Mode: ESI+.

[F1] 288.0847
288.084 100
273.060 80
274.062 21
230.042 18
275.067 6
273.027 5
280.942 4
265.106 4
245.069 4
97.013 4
Ion formula probably C15H14NO5+. A better scan would help confirm this. RT = 254 s

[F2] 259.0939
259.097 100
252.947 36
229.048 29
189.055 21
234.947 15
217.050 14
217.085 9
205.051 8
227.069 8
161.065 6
Neutral losses: C2H2O to 217.085. No confident formula. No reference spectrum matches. RT = 291 s

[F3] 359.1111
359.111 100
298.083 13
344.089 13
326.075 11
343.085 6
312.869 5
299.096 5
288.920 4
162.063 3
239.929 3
Ion C19H19O7+, likely [M+H]+ of C19H18O7; structure open. RT = 244 s

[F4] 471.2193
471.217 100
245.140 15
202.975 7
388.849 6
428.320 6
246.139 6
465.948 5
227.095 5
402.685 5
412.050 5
Composition C21H36NaO10+; not identified further. A better scan would help confirm this. RT = 254 s

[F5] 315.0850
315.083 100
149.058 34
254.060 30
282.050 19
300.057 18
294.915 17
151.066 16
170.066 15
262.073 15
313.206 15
Composition C17H15O6+; not identified further. A better scan would help confirm this. Some main peaks are unassigned, so the spectrum may be mixed. RT = 287 s

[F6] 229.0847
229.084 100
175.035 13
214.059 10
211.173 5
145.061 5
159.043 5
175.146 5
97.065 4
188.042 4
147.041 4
Ion formula probably C14H13O3+. RT = 291 s

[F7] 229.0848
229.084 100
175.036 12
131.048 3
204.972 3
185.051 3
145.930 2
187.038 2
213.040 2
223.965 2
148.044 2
Composition C14H13O3+; not identified further. A better scan would help confirm this. RT = 257 s

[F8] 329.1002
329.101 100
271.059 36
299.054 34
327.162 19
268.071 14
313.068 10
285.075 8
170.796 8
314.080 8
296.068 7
Ion C18H17O6+, likely [M+H]+ of C18H16O6; structure open. RT = 246 s.
Chance of each structure: 0.08 2-(4-hydroxyphenyl)-5,6,7-trimethoxychromenylium-3-ol, COc1cc2[o+]c(-c3ccc(O)cc3)c(O)cc2c(OC)c1OC as [M]+; 0.06 4'-Hydroxy-5,6,7-trimethoxyflavone, COc1cc2oc(-c3ccc(O)cc3)cc(=O)c2c(OC)c1OC as [M+H]+; 0.86 other
Peak formulas, by exact mass: 329.101 = C18H17O6+ (precursor); 313.068 = C17H13O6+; 299.054 = C16H11O6+; 285.075 = C16H13O5+; 271.059 = C15H11O5+

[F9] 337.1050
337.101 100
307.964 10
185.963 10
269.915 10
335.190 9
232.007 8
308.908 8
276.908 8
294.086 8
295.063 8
Ion formula probably C18H18NaO5+. Another ion of the same compound would help confirm this. RT = 277 s

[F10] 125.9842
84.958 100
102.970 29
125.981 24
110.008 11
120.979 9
Probably not a sample metabolite as such: calcium adduct ion, CaC3H4NO2+. RT = 252 s

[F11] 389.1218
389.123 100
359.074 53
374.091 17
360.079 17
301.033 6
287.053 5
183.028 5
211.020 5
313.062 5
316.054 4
Ion C20H21O8+, likely [M+H]+ of C20H20O8; structure open. RT = 274 s.
Peak formulas, by exact mass: 389.123 = C20H21O8+ (precursor); 359.074 = C18H15O8+; 301.033 = C15H9O7+; 287.053 = C15H11O6+; 183.028 = C8H7O5+

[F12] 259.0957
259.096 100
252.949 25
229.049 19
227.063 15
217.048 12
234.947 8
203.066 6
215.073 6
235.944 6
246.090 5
Composition C15H15O4+; not identified further. A better scan would help confirm this. RT = 237 s

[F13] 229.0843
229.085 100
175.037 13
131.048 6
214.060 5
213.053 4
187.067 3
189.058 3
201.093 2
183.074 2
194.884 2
Ion formula probably C14H13O3+. RT = 223 s

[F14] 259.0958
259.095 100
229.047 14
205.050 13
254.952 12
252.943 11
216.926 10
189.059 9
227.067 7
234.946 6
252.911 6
Ion formula probably C15H15O4+. RT = 290 s

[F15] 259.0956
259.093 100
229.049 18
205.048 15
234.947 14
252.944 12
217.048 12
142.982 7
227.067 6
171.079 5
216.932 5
Neutral losses: C3H6 to 217.048. No confident formula. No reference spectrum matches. RT = 226 s

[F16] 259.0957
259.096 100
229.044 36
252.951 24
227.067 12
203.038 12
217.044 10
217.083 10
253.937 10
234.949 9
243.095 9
Ion formula probably C15H15O4+. Some main peaks are unassigned, so the spectrum may be mixed. RT = 260 s

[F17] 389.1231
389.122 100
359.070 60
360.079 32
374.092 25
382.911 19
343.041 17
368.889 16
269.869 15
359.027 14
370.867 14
Composition C20H21O8+; not identified further. A better scan would help confirm this. Some main peaks are unassigned, so the spectrum may be mixed. RT = 265 s

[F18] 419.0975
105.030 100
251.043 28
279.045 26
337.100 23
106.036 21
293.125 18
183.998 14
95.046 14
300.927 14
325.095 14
Composition C20H19O10+; not identified further. A better scan would help confirm this. Some main peaks are unassigned, so the spectrum may be mixed. RT = 195 s

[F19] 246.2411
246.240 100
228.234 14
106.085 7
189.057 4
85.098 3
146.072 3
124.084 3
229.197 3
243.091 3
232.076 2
Composition C14H32NO2+; not identified further. A better scan would help confirm this. RT = 252 s

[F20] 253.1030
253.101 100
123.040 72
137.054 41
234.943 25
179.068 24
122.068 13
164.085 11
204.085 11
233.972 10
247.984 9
No confident formula. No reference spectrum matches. RT = 213 s

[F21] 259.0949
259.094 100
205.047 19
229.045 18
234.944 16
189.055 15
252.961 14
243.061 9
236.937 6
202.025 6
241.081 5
Composition C15H15O4+; not identified further. A better scan would help confirm this. RT = 258 s

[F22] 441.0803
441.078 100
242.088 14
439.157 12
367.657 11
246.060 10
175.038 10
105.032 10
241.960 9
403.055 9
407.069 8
Composition C20H18NaO10+; not identified further. Another ion of the same compound would help confirm this. RT = 194 s

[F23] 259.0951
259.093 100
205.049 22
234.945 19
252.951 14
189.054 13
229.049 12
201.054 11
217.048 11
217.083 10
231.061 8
Neutral losses: C2H2O to 217.083, C3H6 to 217.048. No confident formula. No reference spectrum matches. RT = 225 s

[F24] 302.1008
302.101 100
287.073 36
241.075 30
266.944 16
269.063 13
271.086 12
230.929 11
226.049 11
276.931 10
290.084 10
Ion formula probably C16H16NO5+. RT = 263 s

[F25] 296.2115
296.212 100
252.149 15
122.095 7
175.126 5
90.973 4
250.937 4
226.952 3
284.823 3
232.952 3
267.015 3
Ion formula probably C19H26N3+. A better scan would help confirm this. RT = 288 s

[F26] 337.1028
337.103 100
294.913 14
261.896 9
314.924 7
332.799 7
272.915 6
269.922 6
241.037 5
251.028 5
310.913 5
Ion formula probably C18H18NaO5+. Another ion of the same compound would help confirm this. RT = 276 s

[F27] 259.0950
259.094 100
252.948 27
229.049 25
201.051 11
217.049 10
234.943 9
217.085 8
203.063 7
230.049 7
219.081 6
Composition C15H15O4+; not identified further. A better scan would help confirm this. RT = 239 s

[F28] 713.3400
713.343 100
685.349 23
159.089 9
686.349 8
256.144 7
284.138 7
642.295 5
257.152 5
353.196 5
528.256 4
Ion C37H45N8O7+, likely [M+H]+ of C37H44N8O7; structure open. A better scan would help confirm this. RT = 235 s.
Chance of each structure for C37H44N8O7 [M+H]+: 0.17 CC1NC(=O)CNC(=O)CNC(=O)C(Cc2ccccc2)NC(=O)C(Cc2c[nH]c3ccccc23)NC(=O)C2CCCN2C(=O)C2CCCN2C1=O (in silico); 0.83 other
Peak formulas, by exact mass: 713.343 = C37H45N8O7+ (precursor); 685.349 = C36H45N8O6+; 642.295 = C35H40N5O7+; 256.144 = C15H18N3O+

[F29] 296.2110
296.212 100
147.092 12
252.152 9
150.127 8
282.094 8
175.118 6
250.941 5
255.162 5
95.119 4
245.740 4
Ion formula probably C19H26N3+. A better scan would help confirm this. RT = 292 s

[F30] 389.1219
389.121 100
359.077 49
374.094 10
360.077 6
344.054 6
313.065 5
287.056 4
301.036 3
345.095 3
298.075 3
Ion C20H21O8+, likely [M+H]+ of C20H20O8; structure open. RT = 275 s.
Peak formulas, by exact mass: 389.121 = C20H21O8+ (precursor); 359.077 = C18H15O8+; 345.095 = C18H17O7+; 301.036 = C15H9O7+; 287.056 = C15H11O6+

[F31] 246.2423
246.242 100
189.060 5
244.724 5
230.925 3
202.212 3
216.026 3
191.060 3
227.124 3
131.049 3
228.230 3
Composition C14H32NO2+; not identified further. A better scan would help confirm this. RT = 254 s

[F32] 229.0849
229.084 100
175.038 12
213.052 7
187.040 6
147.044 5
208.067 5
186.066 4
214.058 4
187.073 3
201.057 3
Composition C14H13O3+; not identified further. RT = 259 s

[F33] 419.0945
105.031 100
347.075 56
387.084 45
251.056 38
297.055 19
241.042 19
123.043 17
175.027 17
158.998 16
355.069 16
Ion formula probably C20H19O10+. A better scan would help confirm this. Some main peaks are unassigned, so the spectrum may be mixed. RT = 209 s

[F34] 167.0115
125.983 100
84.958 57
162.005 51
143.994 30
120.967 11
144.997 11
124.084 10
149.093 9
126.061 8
Probably not a sample metabolite as such: calcium adduct ion, CaC5H7N2O2+. A better scan would help confirm this. RT = 245 s

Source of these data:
Sample origin: Citrus sinensis
Instrument: maXis 4G
Preparation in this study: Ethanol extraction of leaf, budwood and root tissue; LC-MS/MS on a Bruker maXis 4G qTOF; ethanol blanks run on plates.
Sample: setting: orchard grove; material: Budwood; genotype: rootstock Sour Orange; extract: ethanol; disease rating: 2; strain: Parson Brown scion
Data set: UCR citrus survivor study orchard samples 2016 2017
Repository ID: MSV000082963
